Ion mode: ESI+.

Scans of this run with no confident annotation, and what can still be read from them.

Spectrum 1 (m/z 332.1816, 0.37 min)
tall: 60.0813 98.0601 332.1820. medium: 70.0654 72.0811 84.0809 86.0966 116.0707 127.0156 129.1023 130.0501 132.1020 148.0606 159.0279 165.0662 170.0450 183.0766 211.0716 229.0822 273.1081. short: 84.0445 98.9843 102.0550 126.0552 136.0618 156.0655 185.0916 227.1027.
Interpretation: Ion formula probably C14H26N3O6+. (p = 0.54).
Peak formulas, by exact mass: 60.0813 C3H10N+; 70.0654 C4H8N+; 72.0811 C4H10N+; 84.0445 C4H6NO+; 84.0809 C5H10N+; 86.0966 C5H12N+; 98.0601 C5H8NO+; 102.0550 C4H8NO2+; 116.0707 C5H10NO2+; 126.0552 C6H8NO2+; 129.1023 C6H13N2O+; 130.0501 C5H8NO3+; 132.1020 C6H14NO2+; 148.0606 C5H10NO4+; 156.0655 C7H10NO3+; 159.0279 C4H5N3O4+•; 165.0662 C8H9N2O2+; 170.0450 C7H8NO4+; 183.0766 C8H11N2O3+; 185.0916 C8H13N2O3+; 227.1027 C10H15N2O4+; 229.0822 C9H13N2O5+; 273.1081 C11H17N2O6+ loss of C3H9N; 332.1820 precursor

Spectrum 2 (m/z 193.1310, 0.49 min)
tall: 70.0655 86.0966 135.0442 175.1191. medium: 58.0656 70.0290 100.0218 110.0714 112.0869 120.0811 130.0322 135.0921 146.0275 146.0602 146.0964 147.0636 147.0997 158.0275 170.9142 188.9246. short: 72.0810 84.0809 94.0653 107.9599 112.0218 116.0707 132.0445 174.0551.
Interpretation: Ion formula probably C9H18N2NaO+. Another ion of the same compound would help confirm this. Much of the strong signal is not assigned to this ion.

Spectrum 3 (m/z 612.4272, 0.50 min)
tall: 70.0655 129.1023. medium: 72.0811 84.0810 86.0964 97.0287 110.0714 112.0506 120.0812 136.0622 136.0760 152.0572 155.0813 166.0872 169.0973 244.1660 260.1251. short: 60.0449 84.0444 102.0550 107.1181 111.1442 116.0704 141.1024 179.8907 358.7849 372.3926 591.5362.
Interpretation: Small ions: 169.0973 C8H13N2O2+, 141.1024 C7H13N2O+, 136.0760 C8H10NO+, 129.1023 C6H13N2O+, 120.0812 C8H10N+, 116.0704 C5H10NO2+, 112.0506 C4H6N3O+, 110.0714 C5H8N3+, 102.0550 C4H8NO2+, 97.0287 C5H5O2+, 86.0964 C5H12N+, 84.0810 C5H10N+, 84.0444 C4H6NO+, 72.0811 C4H10N+, 70.0655 C4H8N+, 60.0449 C2H6NO+. Often a marker: 120.0812 (phenylalanine immonium), 110.0714 (histidine immonium), 86.0964 (leucine or isoleucine immonium); isomers are possible. No formula scored well. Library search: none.

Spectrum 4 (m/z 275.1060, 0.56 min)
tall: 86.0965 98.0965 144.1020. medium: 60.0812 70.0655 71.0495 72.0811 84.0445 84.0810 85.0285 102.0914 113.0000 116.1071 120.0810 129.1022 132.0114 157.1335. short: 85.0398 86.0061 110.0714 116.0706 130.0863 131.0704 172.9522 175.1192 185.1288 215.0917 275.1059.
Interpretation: Ion formula probably C11H19N2O4S+. Another ion of the same compound would help confirm this. (p = 0.52).
Peak formulas, by exact mass: 60.0812 C3H10N+; 70.0655 C4H8N+; 71.0495 C4H7O+; 72.0811 C4H10N+; 84.0445 C4H6NO+; 84.0810 C5H10N+; 85.0285 C4H5O2+; 85.0398 C3H5N2O+; 86.0061 C3H4NS+; 86.0965 C5H12N+; 98.0965 C6H12N+; 102.0914 C5H12NO+; 116.1071 C6H14NO+; 120.0810 C8H10N+; 129.1022 C6H13N2O+; 130.0863 C6H12NO2+; 131.0704 C6H11O3+; 132.0114 C4H6NO2S+; 144.1020 C7H14NO2+; 157.1335 C8H17N2O+; 185.1288 C9H17N2O2+ loss of C2H2O2S; 275.1059 precursor

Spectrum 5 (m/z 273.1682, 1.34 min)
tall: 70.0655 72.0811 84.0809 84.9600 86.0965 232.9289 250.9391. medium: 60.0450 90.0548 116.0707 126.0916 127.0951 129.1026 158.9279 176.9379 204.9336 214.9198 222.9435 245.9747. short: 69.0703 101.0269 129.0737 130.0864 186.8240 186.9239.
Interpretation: Small ions: 129.1026 C6H13N2O+, 126.0916 C7H12NO+, 86.0965 C5H12N+, 84.0809 C5H10N+, 72.0811 C4H10N+, 70.0655 C4H8N+, 69.0703 C5H9+, 60.0450 C2H6NO+. Often a marker: 86.0965 (leucine or isoleucine immonium), 84.0809 (lysine or pipecolate immonium), 70.0655 (proline immonium); isomers are possible. No formula scored well. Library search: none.

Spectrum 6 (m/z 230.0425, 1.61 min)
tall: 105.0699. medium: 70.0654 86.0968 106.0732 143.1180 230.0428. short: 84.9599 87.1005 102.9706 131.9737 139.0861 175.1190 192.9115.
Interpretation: Ion formula probably C10H9NNaO4+. Another ion of the same compound would help confirm this. (p = 0.79).
Peak formulas, by exact mass: 105.0699 C8H9+; 230.0428 precursor

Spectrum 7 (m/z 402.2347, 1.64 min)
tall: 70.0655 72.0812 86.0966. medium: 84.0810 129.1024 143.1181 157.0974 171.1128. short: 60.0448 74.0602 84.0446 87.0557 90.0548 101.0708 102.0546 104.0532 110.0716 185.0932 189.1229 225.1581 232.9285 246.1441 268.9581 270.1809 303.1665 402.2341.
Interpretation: Ion formula probably C17H32N5O6+. Another ion of the same compound would help confirm this. (p = 0.65).
Peak formulas, by exact mass: 60.0448 C2H6NO+; 70.0655 C4H8N+; 72.0812 C4H10N+; 74.0602 C3H8NO+; 84.0446 C4H6NO+; 84.0810 C5H10N+; 86.0966 C5H12N+; 90.0548 C3H8NO2+; 101.0708 C4H9N2O+; 110.0716 C5H8N3+; 129.1024 C6H13N2O+; 143.1181 C7H15N2O+; 157.0974 C7H13N2O2+; 171.1128 C8H15N2O2+; 185.0932 C8H13N2O3+; 189.1229 C8H17N2O3+; 246.1441 C10H20N3O4+; 270.1809 C13H24N3O3+; 303.1665 C12H23N4O5+ loss of C5H9NO; 402.2341 precursor

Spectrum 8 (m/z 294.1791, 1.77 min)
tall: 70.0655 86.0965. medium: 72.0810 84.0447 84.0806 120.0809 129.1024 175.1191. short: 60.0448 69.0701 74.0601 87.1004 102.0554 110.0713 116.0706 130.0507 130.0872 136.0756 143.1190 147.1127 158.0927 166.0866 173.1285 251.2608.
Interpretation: C15H24N3O3+; most likely C15H23N3O3 as [M+H]+. No structure assigned. (p = 0.75).
Peak formulas, by exact mass: 60.0448 C2H6NO+; 70.0655 C4H8N+; 72.0810 C4H10N+; 84.0447 C4H6NO+; 84.0806 C5H10N+; 86.0965 C5H12N+; 102.0554 C4H8NO2+; 110.0713 C5H8N3+; 116.0706 C5H10NO2+; 120.0809 C8H10N+; 129.1024 C6H13N2O+; 130.0507 C5H8NO3+; 136.0756 C8H10NO+; 147.1127 C6H15N2O2+; 158.0927 C6H12N3O2+; 173.1285 C8H17N2O2+

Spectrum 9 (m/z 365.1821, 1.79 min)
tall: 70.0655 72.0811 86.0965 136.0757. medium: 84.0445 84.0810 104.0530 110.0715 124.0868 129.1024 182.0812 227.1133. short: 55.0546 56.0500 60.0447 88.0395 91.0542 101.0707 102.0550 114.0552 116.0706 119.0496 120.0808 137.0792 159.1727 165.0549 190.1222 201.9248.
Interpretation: Small ions: 136.0757 C8H10NO+, 129.1024 C6H13N2O+, 124.0868 C6H10N3+, 120.0808 C8H10N+, 110.0715 C5H8N3+, 102.0550 C4H8NO2+, 88.0395 C3H6NO2+, 86.0965 C5H12N+, 84.0810 C5H10N+, 84.0445 C4H6NO+, 72.0811 C4H10N+, 70.0655 C4H8N+, 56.0500 C3H6N+. Often a marker: 136.0757 (tyrosine immonium), 110.0715 (histidine immonium), 86.0965 (leucine or isoleucine immonium); isomers are possible. Tentative formulas, best first: C17H25N4O5+ (score 0.21, explains 96%). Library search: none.

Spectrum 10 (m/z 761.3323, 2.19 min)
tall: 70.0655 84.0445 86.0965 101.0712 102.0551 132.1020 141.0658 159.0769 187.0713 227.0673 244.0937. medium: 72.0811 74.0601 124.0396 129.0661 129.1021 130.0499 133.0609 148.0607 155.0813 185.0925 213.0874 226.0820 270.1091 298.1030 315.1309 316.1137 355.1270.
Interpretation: Small ions: 159.0769 C6H11N2O3+, 148.0607 C5H10NO4+, 141.0658 C6H9N2O2+, 132.1020 C6H14NO2+, 130.0499 C5H8NO3+, 129.0661 C5H9N2O2+, 124.0396 C6H6NO2+, 102.0551 C4H8NO2+, 101.0712 C4H9N2O+, 86.0965 C5H12N+, 84.0445 C4H6NO+, 74.0601 C3H8NO+, 72.0811 C4H10N+, 70.0655 C4H8N+. Often a marker: 86.0965 (leucine or isoleucine immonium), 84.0445 (glutamate or glutamine fragment), 70.0655 (proline immonium); isomers are possible. No formula scored well. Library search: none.

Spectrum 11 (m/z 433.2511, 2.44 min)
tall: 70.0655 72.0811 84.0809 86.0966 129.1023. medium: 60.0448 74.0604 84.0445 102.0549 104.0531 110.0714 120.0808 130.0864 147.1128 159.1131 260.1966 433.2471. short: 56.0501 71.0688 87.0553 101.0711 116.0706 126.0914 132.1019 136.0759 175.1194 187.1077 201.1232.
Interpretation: Small ions: 159.1131 C7H15N2O2+, 147.1128 C6H15N2O2+, 136.0759 C8H10NO+, 132.1019 C6H14NO2+, 130.0864 C6H12NO2+, 129.1023 C6H13N2O+, 126.0914 C7H12NO+, 120.0808 C8H10N+, 116.0706 C5H10NO2+, 110.0714 C5H8N3+, 102.0549 C4H8NO2+, 101.0711 C4H9N2O+, 87.0553 C3H7N2O+, 86.0966 C5H12N+, 84.0809 C5H10N+, 84.0445 C4H6NO+, 74.0604 C3H8NO+, 72.0811 C4H10N+, 70.0655 C4H8N+, 60.0448 C2H6NO+, 56.0501 C3H6N+. Often a marker: 120.0808 (phenylalanine immonium), 86.0966 (leucine or isoleucine immonium), 84.0809 (lysine or pipecolate immonium); isomers are possible. Tentative formulas, best first: C24H37N2O3S+ (score 0.13, explains 93%). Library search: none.

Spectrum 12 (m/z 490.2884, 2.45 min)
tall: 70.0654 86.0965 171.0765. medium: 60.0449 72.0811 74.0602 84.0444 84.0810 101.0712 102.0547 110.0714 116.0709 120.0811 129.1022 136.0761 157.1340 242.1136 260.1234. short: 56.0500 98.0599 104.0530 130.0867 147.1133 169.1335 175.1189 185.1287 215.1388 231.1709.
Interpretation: Small ions: 171.0765 C7H11N2O3+, 157.1340 C8H17N2O+, 147.1133 C6H15N2O2+, 136.0761 C8H10NO+, 130.0867 C6H12NO2+, 129.1022 C6H13N2O+, 120.0811 C8H10N+, 116.0709 C5H10NO2+, 110.0714 C5H8N3+, 102.0547 C4H8NO2+, 101.0712 C4H9N2O+, 86.0965 C5H12N+, 84.0810 C5H10N+, 84.0444 C4H6NO+, 74.0602 C3H8NO+, 72.0811 C4H10N+, 70.0654 C4H8N+, 60.0449 C2H6NO+, 56.0500 C3H6N+. Often a marker: 120.0811 (phenylalanine immonium), 110.0714 (histidine immonium), 86.0965 (leucine or isoleucine immonium); isomers are possible. No formula scored well. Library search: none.

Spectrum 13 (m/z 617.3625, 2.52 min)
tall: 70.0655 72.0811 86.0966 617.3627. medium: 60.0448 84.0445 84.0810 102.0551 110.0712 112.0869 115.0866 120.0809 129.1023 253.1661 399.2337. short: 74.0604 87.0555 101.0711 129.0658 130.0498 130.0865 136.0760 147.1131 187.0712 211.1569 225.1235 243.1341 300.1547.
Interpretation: C26H49N8O9+; most likely C26H48N8O9 as [M+H]+. No structure assigned. (p = 0.74).
Peak formulas, by exact mass: 60.0448 C2H6NO+; 70.0655 C4H8N+; 72.0811 C4H10N+; 74.0604 C3H8NO+; 84.0445 C4H6NO+; 84.0810 C5H10N+; 86.0966 C5H12N+; 87.0555 C3H7N2O+; 101.0711 C4H9N2O+; 102.0551 C4H8NO2+; 110.0712 C5H8N3+; 112.0869 C5H10N3+; 115.0866 C5H11N2O+; 120.0809 C8H10N+; 129.1023 C6H13N2O+; 130.0498 C5H8NO3+; 130.0865 C6H12NO2+; 136.0760 C8H10NO+; 147.1131 C6H15N2O2+; 225.1235 C11H17N2O3+; 253.1661 C12H21N4O2+; 300.1547 C13H22N3O5+; 617.3627 precursor

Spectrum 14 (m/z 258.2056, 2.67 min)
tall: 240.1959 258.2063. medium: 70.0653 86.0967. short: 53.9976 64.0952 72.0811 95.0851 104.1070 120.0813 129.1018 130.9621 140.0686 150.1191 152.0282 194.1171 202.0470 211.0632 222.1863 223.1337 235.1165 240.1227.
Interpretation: C14H28NO3+; most likely C14H27NO3 as [M+H]+. No structure assigned. (p = 0.81).
Peak formulas, by exact mass: 70.0653 C4H8N+; 72.0811 C4H10N+; 86.0967 C5H12N+; 95.0851 C7H11+; 104.1070 C5H14NO+; 120.0813 C8H10N+; 222.1863 C14H24NO+ loss of 2 H2O; 240.1959 C14H26NO2+ loss of H2O; 258.2063 precursor
Chance of each structure for C14H27NO3 [M+H]+: 14% CC1NC(CCCCCCCC(=O)O)CCC1O; 86% other

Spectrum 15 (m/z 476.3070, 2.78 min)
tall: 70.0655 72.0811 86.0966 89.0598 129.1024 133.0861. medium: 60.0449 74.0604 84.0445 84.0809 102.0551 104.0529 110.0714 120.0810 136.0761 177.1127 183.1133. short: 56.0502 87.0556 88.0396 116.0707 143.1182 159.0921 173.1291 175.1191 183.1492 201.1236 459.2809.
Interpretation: Ion formula probably C21H42N5O7+. Another ion of the same compound would help confirm this. (p = 0.79).
Peak formulas, by exact mass: 56.0502 C3H6N+; 60.0449 C2H6NO+; 70.0655 C4H8N+; 72.0811 C4H10N+; 74.0604 C3H8NO+; 84.0445 C4H6NO+; 84.0809 C5H10N+; 86.0966 C5H12N+; 87.0556 C3H7N2O+; 88.0396 C3H6NO2+; 89.0598 C4H9O2+; 102.0551 C4H8NO2+; 110.0714 C5H8N3+; 116.0707 C5H10NO2+; 120.0810 C8H10N+; 129.1024 C6H13N2O+; 133.0861 C6H13O3+; 136.0761 C8H10NO+; 143.1182 C7H15N2O+; 159.0921 C10H11N2+; 173.1291 C8H17N2O2+; 175.1191 C6H15N4O2+; 183.1133 C9H15N2O2+; 183.1492 C10H19N2O+; 201.1236 C9H17N2O3+; 459.2809 C21H39N4O7+ loss of NH3

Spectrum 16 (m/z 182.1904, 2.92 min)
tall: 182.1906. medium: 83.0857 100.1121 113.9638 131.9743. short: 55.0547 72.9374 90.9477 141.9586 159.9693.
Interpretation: The ion is C12H24N+.

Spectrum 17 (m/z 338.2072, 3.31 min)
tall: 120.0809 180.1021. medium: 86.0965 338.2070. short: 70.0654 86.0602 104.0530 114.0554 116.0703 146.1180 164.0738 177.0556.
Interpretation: Ion formula probably C17H28N3O4+. Another ion of the same compound would help confirm this. (p = 0.51).
Peak formulas, by exact mass: 70.0654 C4H8N+; 86.0965 C5H12N+; 120.0809 C8H10N+; 180.1021 C10H14NO2+; 338.2070 precursor

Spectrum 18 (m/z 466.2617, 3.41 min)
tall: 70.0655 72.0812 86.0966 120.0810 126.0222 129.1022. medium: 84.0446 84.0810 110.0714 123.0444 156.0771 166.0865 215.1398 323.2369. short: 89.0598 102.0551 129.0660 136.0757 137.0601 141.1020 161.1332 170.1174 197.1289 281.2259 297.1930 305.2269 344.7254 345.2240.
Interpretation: The ion is C25H40NO5S+. Class: Steroids and steroid derivatives. This scan alone may not settle the call. (p = 0.97).
Peak formulas, by exact mass: 70.0655 C4H8N+; 72.0812 C4H10N+; 84.0446 C4H6NO+; 84.0810 C5H10N+; 86.0966 C5H12N+; 102.0551 C4H8NO2+; 120.0810 C8H10N+; 123.0444 C7H7O2+; 126.0222 C2H8NO3S+; 137.0601 C8H9O2+; 161.1332 C12H17+; 166.0865 C9H12NO2+; 281.2259 C21H29+; 305.2269 C23H29+; 323.2369 C23H31O+; 345.2240 C22H33OS+

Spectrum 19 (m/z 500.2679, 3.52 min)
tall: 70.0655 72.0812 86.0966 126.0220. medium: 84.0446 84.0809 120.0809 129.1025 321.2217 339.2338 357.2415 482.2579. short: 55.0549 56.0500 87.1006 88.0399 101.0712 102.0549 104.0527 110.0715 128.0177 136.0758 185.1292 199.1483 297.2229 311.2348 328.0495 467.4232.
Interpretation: Ion formula probably C25H42NO7S+. (p = 0.59).
Peak formulas, by exact mass: 55.0549 C4H7+; 56.0500 C3H6N+; 70.0655 C4H8N+; 72.0812 C4H10N+; 84.0446 C4H6NO+; 84.0809 C5H10N+; 86.0966 C5H12N+; 88.0399 C3H6NO2+; 102.0549 C4H8NO2+; 104.0527 C4H10NS+; 120.0809 C8H10N+; 126.0220 C2H8NO3S+; 136.0758 C8H10NO+; 199.1483 C15H19+; 297.2229 C21H29O+; 321.2217 C23H29O+; 339.2338 C23H31O2+; 357.2415 C23H33O3+; 482.2579 C25H40NO6S+ loss of H2O
